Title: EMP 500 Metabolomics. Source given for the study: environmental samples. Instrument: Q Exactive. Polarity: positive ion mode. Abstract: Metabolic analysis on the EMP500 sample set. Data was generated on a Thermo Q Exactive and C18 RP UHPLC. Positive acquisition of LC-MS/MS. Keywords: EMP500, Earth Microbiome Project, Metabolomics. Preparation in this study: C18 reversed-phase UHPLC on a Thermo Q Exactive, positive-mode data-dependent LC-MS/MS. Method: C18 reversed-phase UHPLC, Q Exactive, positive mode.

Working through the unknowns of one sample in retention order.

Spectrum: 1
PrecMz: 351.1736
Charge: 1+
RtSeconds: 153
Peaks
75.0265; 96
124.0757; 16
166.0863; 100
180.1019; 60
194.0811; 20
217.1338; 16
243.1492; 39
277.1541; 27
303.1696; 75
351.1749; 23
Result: Formula candidates: C18H27N2O3S+, score 0.43. Neutral losses: CH4S to 303.1696.

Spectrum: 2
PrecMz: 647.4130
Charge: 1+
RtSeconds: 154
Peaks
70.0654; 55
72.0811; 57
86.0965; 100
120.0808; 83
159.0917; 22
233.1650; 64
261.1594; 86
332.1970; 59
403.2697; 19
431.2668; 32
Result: By mass alone: 159.0917 C10H11N2+, 120.0808 C8H10N+, 86.0965 C5H12N+, 72.0811 C4H10N+, 70.0654 C4H8N+. Commonly read as 159.0917 (tryptophan immonium), 120.0808 (phenylalanine immonium), 86.0965 (leucine or isoleucine immonium), though other structures fit.

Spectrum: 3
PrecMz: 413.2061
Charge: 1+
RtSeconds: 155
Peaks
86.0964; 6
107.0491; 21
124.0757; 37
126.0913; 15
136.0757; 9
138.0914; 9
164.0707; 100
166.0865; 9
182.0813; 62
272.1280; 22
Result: Likely formula C23H28N2O5 ([M+H]+, ion C23H29N2O5+).
Annotated peaks: m/z 272.1280 C16H18NO3+; m/z 182.0813 C9H12NO3+; m/z 166.0865 C9H12NO2+; m/z 164.0707 C9H10NO2+; m/z 138.0914 C8H12NO+; m/z 136.0757 C8H10NO+; m/z 126.0913 C7H12NO+; m/z 124.0757 C7H10NO+; m/z 107.0491 C7H7O+; m/z 86.0964 C5H12N+

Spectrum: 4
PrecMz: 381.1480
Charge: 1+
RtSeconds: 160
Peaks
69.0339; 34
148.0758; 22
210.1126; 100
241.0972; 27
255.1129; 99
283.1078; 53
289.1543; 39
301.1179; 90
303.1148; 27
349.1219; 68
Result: Formula candidates: C18H25N2O5S+, score 0.35. Neutral losses: CH4O to 349.1219. By mass alone: 69.0339 C4H5O+.

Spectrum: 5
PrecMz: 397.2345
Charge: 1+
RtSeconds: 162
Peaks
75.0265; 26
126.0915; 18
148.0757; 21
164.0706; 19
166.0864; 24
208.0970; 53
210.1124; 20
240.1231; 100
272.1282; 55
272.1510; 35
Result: By mass alone: 126.0915 C7H12NO+.

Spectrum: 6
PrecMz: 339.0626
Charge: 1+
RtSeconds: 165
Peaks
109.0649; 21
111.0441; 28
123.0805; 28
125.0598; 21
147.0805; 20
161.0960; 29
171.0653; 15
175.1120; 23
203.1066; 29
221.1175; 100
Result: By mass alone: 125.0598 C7H9O2+, 123.0805 C8H11O+, 111.0441 C6H7O2+, 109.0649 C7H9O+.

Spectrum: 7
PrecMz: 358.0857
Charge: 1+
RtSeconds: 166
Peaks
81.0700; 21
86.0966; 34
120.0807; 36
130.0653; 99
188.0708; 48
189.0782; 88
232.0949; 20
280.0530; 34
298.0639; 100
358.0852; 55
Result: Formula candidates: C11H17N3NaO9+, score 0.54. If right, neutral C11H17N3O9, [M+Na]+. Under C11H17N3NaO9+: assigned ions: 298.0639 C9H13N3NaO7+, 280.0530 C9H11N3NaO6+, 188.0708 C11H10NO2+, 130.0653 C9H8N+, 120.0807 C8H10N+, 86.0966 C5H12N+, 81.0700 C6H9+. Neutral losses: C2H4O2 to 298.0639.

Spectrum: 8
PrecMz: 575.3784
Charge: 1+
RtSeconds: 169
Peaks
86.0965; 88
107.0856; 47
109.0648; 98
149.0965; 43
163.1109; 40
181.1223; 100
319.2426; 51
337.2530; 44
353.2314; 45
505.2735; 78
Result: By mass alone: 149.0965 C10H13O+, 109.0648 C7H9O+, 107.0856 C8H11+, 86.0965 C5H12N+. Commonly read as 86.0965 (leucine or isoleucine immonium), though other structures fit.

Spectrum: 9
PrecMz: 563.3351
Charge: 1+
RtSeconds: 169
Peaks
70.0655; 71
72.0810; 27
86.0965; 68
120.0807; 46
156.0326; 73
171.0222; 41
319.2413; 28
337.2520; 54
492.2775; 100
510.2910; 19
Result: Likely formula C27H47NO8S ([M+NH4]+, ion C27H51N2O8S+). This scan alone may not settle the call.
Possible structures for C27H47NO8S [M+NH4]+ (probability): CC(CCC(=O)NC(CO)CS(=O)(=O)O)C1CCC2C3C(O)CC4CC(O)CCC4(C)C3CC(O)C12C (0.36); CC(CCC(=O)NCC(O)CS(=O)(=O)O)C1CCC2C3C(O)CC4CC(O)CCC4(C)C3CC(O)C12C (in silico) (0.06); none of these (0.58)
Annotated peaks: m/z 510.2910 C27H44NO6S+ (2 H2O + NH3 lost); m/z 492.2775 C27H42NO5S+ (H9NO3 lost); m/z 156.0326 C3H10NO4S+; m/z 120.0807 C8H10N+; m/z 86.0965 C5H12N+; m/z 72.0810 C4H10N+; m/z 70.0655 C4H8N+

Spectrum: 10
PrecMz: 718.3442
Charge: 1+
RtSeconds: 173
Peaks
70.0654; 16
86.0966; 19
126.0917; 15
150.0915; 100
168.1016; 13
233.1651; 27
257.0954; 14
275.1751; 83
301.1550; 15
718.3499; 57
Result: By mass alone: 150.0915 C9H12NO+, 126.0917 C7H12NO+, 86.0966 C5H12N+, 70.0654 C4H8N+. Commonly read as 86.0966 (leucine or isoleucine immonium), 70.0654 (proline immonium), though other structures fit.

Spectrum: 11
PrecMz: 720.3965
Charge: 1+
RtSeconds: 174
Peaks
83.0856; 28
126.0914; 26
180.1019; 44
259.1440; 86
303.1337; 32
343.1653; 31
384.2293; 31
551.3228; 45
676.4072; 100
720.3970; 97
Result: Neutral losses: CO2 to 676.4072. By mass alone: 126.0914 C7H12NO+, 83.0856 C6H11+.

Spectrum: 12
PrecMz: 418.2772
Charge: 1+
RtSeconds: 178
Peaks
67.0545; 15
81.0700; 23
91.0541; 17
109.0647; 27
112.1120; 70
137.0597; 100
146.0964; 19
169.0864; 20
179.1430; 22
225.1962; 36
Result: Best ion formula, uncertain: C21H40NO7+.
Annotated peaks: m/z 179.1430 C12H19O+; m/z 169.0864 C9H13O3+; m/z 137.0597 C8H9O2+; m/z 109.0647 C7H9O+; m/z 91.0541 C7H7+; m/z 81.0700 C6H9+; m/z 67.0545 C5H7+

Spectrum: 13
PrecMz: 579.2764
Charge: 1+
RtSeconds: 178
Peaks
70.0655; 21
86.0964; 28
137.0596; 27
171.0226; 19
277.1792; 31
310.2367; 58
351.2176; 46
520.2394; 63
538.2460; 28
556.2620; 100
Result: By mass alone: 86.0964 C5H12N+, 70.0655 C4H8N+. Commonly read as 86.0964 (leucine or isoleucine immonium), 70.0655 (proline immonium), though other structures fit.

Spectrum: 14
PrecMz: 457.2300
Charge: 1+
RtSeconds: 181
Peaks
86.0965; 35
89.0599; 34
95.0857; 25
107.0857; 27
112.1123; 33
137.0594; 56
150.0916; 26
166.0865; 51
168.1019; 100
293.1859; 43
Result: Best ion formula, uncertain: C25H33N2O6+. This scan alone may not settle the call.
Annotated peaks: m/z 293.1859 C16H25N2O3+; m/z 168.1019 C9H14NO2+; m/z 166.0865 C9H12NO2+; m/z 150.0916 C9H12NO+; m/z 137.0594 C8H9O2+; m/z 112.1123 C7H14N+; m/z 107.0857 C8H11+; m/z 95.0857 C7H11+; m/z 86.0965 C5H12N+

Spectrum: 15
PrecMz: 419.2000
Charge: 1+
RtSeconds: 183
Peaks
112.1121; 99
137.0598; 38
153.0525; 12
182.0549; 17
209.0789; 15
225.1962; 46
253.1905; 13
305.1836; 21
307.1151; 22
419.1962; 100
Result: By mass alone: 112.1121 C7H14N+.

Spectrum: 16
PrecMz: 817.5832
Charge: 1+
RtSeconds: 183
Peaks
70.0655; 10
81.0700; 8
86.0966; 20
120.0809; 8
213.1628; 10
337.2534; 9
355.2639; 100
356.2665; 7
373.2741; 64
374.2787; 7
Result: By mass alone: 120.0809 C8H10N+, 86.0966 C5H12N+, 81.0700 C6H9+, 70.0655 C4H8N+. Commonly read as 86.0966 (leucine or isoleucine immonium), though other structures fit.

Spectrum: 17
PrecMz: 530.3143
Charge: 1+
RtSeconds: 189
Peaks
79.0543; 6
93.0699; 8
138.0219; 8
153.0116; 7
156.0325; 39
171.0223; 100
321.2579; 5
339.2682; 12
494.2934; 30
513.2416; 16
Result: Likely formula C27H47NO7S ([M+H]+, ion C27H48NO7S+).
Possible structures for C27H47NO7S [M+H]+ (probability): CC(CCC(=O)NC(CO)CS(=O)(=O)O)C1CCC2C3CCC4CC(O)CCC4(C)C3CC(O)C12C (0.10); none of these (0.90)
Annotated peaks: m/z 494.2934 C27H44NO5S+ (2 H2O lost); m/z 339.2682 C24H35O+; m/z 321.2579 C24H33+; m/z 156.0325 C3H10NO4S+; m/z 138.0219 C3H8NO3S+; m/z 93.0699 C7H9+; m/z 79.0543 C6H7+

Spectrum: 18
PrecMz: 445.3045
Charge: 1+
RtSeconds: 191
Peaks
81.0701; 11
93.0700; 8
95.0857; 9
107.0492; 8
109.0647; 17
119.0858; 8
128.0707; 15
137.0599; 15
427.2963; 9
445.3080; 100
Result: Formula candidates: C26H41N2O4+, score 0.68. If right, neutral C26H40N2O4, [M+H]+. Under C26H41N2O4+: assigned ions: 427.2963 C26H39N2O3+, 137.0599 C8H9O2+, 128.0707 C6H10NO2+, 119.0858 C9H11+, 109.0647 C7H9O+, 107.0492 C7H7O+, 95.0857 C7H11+, 93.0700 C7H9+, 81.0701 C6H9+.

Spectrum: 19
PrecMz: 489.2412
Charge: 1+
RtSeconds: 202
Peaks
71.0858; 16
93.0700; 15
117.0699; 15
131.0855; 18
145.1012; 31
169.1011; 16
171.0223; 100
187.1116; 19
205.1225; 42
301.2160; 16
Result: Formula candidates: C34H33O3+, score 0.44; C26H37N2O5S+, score 0.29; C27H38O6P+, score 0.16. By mass alone: 169.1011 C13H13+, 145.1012 C11H13+, 131.0855 C10H11+, 117.0699 C9H9+, 93.0700 C7H9+, 71.0858 C5H11+.

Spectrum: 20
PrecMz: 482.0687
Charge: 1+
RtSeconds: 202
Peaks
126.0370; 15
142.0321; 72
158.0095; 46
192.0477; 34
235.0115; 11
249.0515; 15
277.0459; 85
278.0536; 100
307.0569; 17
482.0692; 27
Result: Formula candidates: C19H20N3O8S2+, score 0.08.

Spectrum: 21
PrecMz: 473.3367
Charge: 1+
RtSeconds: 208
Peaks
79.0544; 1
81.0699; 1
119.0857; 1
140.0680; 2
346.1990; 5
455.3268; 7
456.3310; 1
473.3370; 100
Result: Best ion formula, uncertain: C28H45N2O4+. This ion alone may not settle the call.
Annotated peaks: m/z 473.3370 precursor; m/z 455.3268 C28H43N2O3+ (H2O lost); m/z 119.0857 C9H11+; m/z 81.0699 C6H9+; m/z 79.0544 C6H7+

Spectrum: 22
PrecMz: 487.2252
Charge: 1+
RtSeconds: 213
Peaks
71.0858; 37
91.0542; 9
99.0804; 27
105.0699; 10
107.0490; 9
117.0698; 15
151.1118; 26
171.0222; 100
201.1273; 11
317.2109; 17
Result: Formula candidates: C26H35N2O5S+, score 0.49. By mass alone: 151.1118 C10H15O+, 117.0698 C9H9+, 105.0699 C8H9+, 91.0542 C7H7+, 71.0858 C5H11+.

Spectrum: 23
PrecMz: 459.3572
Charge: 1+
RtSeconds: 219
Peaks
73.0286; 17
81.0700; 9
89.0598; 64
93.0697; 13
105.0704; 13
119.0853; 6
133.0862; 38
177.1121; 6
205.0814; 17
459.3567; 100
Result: By mass alone: 133.0862 C6H13O3+, 119.0853 C9H11+, 105.0704 C8H9+, 93.0697 C7H9+, 89.0598 C4H9O2+, 81.0700 C6H9+, 73.0286 C3H5O2+. Commonly read as 133.0862 (polyethylene glycol unit), 89.0598 (polyethylene glycol unit), though other structures fit.

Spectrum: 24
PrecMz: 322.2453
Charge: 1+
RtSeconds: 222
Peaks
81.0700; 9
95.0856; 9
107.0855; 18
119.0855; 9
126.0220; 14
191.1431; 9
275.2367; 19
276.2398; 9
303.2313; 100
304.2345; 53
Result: Likely formula C20H32O3 ([M+H]+, ion C20H33O3+). What was isolated is the M+1 isotope of that ion.

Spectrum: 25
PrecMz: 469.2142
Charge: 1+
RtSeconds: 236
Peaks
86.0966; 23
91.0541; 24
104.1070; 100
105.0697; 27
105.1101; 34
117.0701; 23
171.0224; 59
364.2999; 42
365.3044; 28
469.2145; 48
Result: By mass alone: 117.0701 C9H9+, 105.0697 C8H9+, 104.1070 C5H14NO+, 91.0541 C7H7+, 86.0966 C5H12N+. Commonly read as 104.1070 (choline), 91.0541 (benzyl or tropylium), though other structures fit.

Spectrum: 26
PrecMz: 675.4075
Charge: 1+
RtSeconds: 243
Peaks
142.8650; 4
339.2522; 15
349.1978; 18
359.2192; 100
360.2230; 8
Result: Best ion formula, uncertain: C36H60NaO10+.
Annotated peaks: m/z 359.2192 C20H32NaO4+; m/z 349.1978 C18H30NaO5+

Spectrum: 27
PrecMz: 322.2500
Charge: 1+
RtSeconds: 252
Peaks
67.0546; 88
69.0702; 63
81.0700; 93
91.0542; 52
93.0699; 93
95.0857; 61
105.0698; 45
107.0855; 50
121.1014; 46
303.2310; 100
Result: Formula candidates: C16H37NO3P+, score 0.57. If right, neutral C16H36NO3P, [M+H]+. Under C16H37NO3P+: assigned ions: 121.1014 C9H13+, 107.0855 C8H11+, 105.0698 C8H9+, 95.0857 C7H11+, 93.0699 C7H9+, 91.0542 C7H7+, 81.0700 C6H9+, 69.0702 C5H9+, 67.0546 C5H7+.

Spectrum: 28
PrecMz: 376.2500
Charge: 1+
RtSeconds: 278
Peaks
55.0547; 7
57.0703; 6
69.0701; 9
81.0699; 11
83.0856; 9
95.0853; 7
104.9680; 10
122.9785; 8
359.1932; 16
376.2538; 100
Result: By mass alone: 95.0853 C7H11+, 83.0856 C6H11+, 81.0699 C6H9+, 69.0701 C5H9+, 57.0703 C4H9+, 55.0547 C4H7+.

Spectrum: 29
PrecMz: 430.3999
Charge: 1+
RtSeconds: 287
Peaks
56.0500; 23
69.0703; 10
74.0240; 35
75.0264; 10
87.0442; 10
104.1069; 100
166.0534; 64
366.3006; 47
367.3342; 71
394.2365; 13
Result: By mass alone: 104.1069 C5H14NO+, 87.0442 C4H7O2+, 74.0240 C2H4NO2+, 69.0703 C5H9+, 56.0500 C3H6N+. Commonly read as 104.1069 (choline), though other structures fit.

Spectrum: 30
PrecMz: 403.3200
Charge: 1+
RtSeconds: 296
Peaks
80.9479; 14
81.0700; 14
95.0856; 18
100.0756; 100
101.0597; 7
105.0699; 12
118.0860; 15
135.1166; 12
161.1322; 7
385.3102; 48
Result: Ion formula C26H43O3+; adduct and structure open.
